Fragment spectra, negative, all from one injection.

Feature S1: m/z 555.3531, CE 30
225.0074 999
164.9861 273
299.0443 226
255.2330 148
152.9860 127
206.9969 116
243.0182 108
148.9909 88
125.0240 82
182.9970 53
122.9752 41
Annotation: Candidate ion formulas, none certain: C24H52N4O8P-, score 0.63. Under C24H52N4O8P-: fragments: 255.2330 C16H31O2-, 225.0074 C8H6N2O4P-, 182.9970 C6H4N2O3P-, 125.0240 C6H5O3-. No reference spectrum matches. The spectrum may be mixed. It comes off at 7.4 min.

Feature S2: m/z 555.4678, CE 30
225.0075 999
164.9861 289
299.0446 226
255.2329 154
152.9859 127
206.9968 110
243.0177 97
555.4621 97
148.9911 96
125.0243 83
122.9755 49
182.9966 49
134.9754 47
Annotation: Likely multiply charged ion. This ion alone may not settle the call. Confidence 0.90. The spectrum may be mixed. It comes off at 7.4 min.

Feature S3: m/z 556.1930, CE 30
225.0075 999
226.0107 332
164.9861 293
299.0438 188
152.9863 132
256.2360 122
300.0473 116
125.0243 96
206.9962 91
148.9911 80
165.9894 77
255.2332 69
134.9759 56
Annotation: Likely multiply charged ion. This ion alone may not settle the call. Confidence 0.90. The spectrum may be mixed. It comes off at 7.6 min.

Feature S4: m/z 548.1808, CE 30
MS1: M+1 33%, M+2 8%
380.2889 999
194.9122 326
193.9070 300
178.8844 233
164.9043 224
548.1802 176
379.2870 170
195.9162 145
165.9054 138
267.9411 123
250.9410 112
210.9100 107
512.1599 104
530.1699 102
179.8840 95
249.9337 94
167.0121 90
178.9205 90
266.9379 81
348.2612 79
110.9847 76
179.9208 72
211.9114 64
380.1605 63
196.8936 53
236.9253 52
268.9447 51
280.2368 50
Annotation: Neutral losses: H2O to 530.1699, 2 H2O to 512.1599. No confident formula. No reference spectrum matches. It comes off at 7.9 min.

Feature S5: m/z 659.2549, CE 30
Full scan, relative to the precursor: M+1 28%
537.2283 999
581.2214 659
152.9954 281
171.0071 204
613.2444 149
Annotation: Neutral losses: CH2O2 to 613.2444. Candidate ion formulas, none certain: C34H45O9P2-, score 0.53; C23H48O19P-, score 0.44. The first would be C34H46O9P2 as [M-H]-. Under C34H45O9P2-: fragment formulas: 613.2444 C33H43O7P2-, 581.2214 C32H39O6P2-, 537.2283 C34H33O6-, 171.0071 C3H8O6P-, 152.9954 C3H6O5P-. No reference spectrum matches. It comes off at 8.2 min.

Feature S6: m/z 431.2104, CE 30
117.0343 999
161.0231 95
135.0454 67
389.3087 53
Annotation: Candidate ion formulas, none certain: C25H27N4O3-, score 0.19. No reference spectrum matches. The spectrum may be mixed. It comes off at 9.1 min.

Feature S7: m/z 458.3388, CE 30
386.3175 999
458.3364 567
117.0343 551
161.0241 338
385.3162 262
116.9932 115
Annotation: Candidate ion formulas, none certain: C27H44N3O3-, score 0.34. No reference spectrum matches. It comes off at 9.2 min.

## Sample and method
Organism or sample type: Ipomoea batatas
Mass spectrometer: Shimadzu LCMS-9030
Study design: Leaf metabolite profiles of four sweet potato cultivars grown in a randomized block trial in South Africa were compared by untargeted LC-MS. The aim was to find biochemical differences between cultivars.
Preparation in this study: Leaves ground in liquid nitrogen, extracted with 80% ice-cold methanol, sonicated, centrifuged, filtered (0.22 µm). Reversed-phase C18 UHPLC, Shimadzu LCMS-9030 qTOF, negative mode.
Sample: strain: Jane; method: reversed-phase C18, negative mode, Shimadzu LCMS-9030 qTOF; material: leaves; extract: 80% methanol
Title: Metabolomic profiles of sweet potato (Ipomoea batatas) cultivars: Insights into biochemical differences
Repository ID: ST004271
